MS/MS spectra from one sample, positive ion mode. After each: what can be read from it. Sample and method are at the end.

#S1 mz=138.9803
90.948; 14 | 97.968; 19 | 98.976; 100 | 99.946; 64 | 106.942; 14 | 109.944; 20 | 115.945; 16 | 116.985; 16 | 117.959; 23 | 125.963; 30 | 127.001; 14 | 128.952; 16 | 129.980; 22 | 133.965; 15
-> Likely inorganic or metal-containing ion. This scan alone may not settle the call. (p = 0.56). Observed at 824 s.

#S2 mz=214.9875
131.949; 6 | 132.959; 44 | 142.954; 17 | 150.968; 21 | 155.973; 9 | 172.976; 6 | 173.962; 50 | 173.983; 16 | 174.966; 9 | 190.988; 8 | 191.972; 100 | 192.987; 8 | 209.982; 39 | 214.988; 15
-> Likely inorganic or metal-containing ion. (p = 0.80). Observed at 817 s.

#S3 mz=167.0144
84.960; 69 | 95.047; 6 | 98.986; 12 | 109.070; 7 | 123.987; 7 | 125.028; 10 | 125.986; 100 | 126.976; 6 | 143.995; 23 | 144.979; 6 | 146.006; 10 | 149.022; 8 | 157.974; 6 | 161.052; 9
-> Reads as manganese adduct ion (MnC6H10NO+). (p = 0.63). Observed at 858 s.

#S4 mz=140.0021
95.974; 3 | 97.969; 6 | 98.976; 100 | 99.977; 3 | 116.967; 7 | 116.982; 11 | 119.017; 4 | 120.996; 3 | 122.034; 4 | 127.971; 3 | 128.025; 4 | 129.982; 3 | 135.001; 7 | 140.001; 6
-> Likely inorganic or metal-containing ion. (p = 0.80). Observed at 880 s.

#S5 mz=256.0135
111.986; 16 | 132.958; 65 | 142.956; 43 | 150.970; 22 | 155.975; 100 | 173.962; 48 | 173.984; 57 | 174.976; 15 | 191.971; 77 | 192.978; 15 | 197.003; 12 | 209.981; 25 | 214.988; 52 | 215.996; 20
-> Likely inorganic or metal-containing ion. (p = 0.80). Observed at 846 s.

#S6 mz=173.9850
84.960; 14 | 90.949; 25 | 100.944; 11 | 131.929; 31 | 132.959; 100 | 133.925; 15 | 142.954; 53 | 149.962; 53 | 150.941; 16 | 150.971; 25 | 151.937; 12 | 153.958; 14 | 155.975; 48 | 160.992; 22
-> Tentative composition C5H4NO4S+. Much of the strong signal is not assigned to this ion. Observed at 813 s.

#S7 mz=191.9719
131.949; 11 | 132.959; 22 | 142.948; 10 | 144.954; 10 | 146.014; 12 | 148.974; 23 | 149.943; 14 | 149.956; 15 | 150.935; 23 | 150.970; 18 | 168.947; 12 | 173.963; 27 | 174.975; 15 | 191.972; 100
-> Unknown. Observed at 852 s.

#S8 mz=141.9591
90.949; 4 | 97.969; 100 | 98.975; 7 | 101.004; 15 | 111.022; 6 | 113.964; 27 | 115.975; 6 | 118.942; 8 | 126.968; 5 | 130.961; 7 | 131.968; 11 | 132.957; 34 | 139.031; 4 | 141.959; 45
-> Likely inorganic or metal-containing ion. This scan alone may not settle the call. (p = 0.68). Observed at 872 s.

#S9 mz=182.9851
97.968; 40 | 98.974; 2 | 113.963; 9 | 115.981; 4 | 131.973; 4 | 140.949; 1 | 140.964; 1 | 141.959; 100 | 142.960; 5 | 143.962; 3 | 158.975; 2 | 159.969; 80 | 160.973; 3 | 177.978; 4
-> Likely inorganic or metal-containing ion. (p = 0.80). Observed at 838 s.

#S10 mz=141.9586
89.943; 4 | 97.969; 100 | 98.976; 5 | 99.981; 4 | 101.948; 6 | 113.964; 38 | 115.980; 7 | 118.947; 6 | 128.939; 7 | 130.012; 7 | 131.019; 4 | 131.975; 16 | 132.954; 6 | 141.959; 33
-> Likely inorganic or metal-containing ion. (p = 0.80). Observed at 808 s.

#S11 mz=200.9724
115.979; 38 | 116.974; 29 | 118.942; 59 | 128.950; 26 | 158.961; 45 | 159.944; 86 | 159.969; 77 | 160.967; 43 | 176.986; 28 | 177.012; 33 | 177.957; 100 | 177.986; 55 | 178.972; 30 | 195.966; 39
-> Likely inorganic or metal-containing ion. (p = 0.80). Observed at 807 s.

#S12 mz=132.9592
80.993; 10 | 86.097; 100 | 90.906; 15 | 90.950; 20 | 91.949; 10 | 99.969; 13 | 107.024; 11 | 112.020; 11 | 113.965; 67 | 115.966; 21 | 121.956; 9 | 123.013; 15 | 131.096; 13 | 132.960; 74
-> Likely inorganic or metal-containing ion. (p = 0.80). Observed at 820 s.

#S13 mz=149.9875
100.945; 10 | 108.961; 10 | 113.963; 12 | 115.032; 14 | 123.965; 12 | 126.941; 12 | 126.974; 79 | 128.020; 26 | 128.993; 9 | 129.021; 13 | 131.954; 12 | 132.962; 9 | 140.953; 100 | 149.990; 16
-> Likely inorganic or metal-containing ion. This scan alone may not settle the call. (p = 0.71). Observed at 823 s.

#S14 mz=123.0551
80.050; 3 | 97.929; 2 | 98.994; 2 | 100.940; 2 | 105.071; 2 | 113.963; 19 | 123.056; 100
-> Tentative composition C6H7N2O+. This scan alone may not settle the call. Observed at 858 s.

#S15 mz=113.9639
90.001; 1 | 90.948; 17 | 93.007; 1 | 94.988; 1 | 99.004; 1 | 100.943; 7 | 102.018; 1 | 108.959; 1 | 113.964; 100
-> Likely inorganic or metal-containing ion. (p = 0.80). Observed at 816 s.

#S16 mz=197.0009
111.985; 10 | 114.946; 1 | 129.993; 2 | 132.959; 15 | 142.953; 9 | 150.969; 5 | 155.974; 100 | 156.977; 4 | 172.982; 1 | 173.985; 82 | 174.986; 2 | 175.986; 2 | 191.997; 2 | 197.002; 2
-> Likely inorganic or metal-containing ion. (p = 0.80). Observed at 833 s.

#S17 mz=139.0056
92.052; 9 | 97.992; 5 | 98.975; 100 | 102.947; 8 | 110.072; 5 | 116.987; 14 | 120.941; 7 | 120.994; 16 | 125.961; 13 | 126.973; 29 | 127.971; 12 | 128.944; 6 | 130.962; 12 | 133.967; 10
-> Reads as calcium adduct ion (CaC5H7O2+). (p = 0.55). Observed at 862 s.

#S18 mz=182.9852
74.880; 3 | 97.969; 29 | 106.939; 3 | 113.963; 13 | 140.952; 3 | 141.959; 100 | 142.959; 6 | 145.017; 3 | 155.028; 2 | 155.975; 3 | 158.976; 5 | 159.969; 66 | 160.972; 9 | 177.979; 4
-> Likely inorganic or metal-containing ion. (p = 0.80). Observed at 876 s.

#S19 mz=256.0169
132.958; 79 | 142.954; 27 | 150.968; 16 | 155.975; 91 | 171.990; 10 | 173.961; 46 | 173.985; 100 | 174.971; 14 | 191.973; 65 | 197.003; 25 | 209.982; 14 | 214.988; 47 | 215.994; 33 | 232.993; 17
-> Likely inorganic or metal-containing ion. (p = 0.80). Observed at 862 s.

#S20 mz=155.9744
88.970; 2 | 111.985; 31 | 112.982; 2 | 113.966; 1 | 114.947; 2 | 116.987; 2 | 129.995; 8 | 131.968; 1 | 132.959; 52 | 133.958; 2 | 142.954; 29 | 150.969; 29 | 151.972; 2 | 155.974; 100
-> Likely inorganic or metal-containing ion. (p = 0.80). Observed at 864 s.

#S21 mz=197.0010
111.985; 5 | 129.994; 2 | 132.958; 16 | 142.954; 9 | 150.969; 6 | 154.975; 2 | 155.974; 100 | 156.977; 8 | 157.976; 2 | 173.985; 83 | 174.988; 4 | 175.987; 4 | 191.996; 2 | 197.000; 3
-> Likely inorganic or metal-containing ion. (p = 0.80). Observed at 867 s.

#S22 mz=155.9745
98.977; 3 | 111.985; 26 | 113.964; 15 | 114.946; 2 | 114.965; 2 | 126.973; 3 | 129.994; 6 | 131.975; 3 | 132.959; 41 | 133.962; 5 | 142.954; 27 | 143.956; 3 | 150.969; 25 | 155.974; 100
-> Likely inorganic or metal-containing ion. (p = 0.80). Observed at 829 s.

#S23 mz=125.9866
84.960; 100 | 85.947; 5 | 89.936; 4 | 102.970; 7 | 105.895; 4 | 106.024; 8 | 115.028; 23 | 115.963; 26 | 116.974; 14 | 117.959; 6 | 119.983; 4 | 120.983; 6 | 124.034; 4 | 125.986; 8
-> Likely inorganic or metal-containing ion. (p = 0.80). Observed at 805 s.

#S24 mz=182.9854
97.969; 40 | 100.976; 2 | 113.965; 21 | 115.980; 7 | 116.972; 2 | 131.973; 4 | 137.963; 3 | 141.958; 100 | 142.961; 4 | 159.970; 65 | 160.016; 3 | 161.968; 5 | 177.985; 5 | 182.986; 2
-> Likely inorganic or metal-containing ion. (p = 0.80). Observed at 809 s.

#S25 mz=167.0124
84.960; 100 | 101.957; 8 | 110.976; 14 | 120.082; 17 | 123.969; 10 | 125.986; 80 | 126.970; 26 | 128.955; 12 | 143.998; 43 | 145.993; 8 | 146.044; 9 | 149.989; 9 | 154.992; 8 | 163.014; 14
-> Reads as calcium adduct ion (CaC5H7N2O2+). This scan alone may not settle the call. (p = 0.83). Observed at 836 s.

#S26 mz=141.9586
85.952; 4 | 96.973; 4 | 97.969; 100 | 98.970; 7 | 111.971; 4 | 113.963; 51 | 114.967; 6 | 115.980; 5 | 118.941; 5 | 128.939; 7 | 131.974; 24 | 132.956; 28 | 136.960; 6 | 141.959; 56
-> Likely inorganic or metal-containing ion. (p = 0.80). Observed at 845 s.

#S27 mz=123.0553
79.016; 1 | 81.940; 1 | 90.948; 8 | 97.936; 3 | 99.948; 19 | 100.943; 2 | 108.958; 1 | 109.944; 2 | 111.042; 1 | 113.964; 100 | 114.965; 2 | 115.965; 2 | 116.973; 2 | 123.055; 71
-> Tentative composition C6H7N2O+. Much of the strong signal is not assigned to this ion. Observed at 821 s.

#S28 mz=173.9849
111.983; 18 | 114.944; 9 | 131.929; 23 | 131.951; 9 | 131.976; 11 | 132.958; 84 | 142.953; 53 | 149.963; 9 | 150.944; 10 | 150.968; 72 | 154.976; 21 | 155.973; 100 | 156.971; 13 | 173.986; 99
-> Likely inorganic or metal-containing ion. (p = 0.80). Observed at 867 s.

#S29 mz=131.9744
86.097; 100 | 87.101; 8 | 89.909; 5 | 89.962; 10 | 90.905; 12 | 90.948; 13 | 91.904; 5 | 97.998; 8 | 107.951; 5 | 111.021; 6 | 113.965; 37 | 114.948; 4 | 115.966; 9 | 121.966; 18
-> Likely inorganic or metal-containing ion. (p = 0.80). Observed at 828 s.

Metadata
Source: Mus musculus
Instrument: maXis
Sample: health: autism spectrum disorder model
Study: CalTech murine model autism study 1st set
